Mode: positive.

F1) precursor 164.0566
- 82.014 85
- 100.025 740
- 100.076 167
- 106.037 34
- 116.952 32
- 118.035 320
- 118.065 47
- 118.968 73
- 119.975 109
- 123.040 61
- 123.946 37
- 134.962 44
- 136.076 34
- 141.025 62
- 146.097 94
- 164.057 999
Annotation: Ion formula probably C6H6N5O+. May be an in-source fragment. Retention time: 1.3 min.

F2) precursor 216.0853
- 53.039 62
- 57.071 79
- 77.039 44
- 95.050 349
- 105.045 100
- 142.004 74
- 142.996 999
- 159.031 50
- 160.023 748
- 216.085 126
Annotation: Losses from the precursor: C4H8 to 160.023. Low-mass fragments fit 105.045 C6H5N2+, 95.050 C6H7O+. Formula candidates: C8H11N5NaO+ (score 0.09, explains 60%). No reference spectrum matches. Retention time: 1.3 min.

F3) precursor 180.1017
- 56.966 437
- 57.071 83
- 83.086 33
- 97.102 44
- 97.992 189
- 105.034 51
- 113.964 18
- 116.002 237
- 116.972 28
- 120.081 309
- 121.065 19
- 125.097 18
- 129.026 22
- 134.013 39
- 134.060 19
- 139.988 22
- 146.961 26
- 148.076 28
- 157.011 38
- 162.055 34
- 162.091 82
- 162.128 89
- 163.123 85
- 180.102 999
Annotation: Ion C10H14NO2+, likely [M+H]+ of C10H13NO2; structure open. Retention time: 1.3 min.

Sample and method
Source given for the study: environmental samples
Sample metadata: extract: PPL solid-phase extraction; method: laboratory 8; material: algae extract
Study: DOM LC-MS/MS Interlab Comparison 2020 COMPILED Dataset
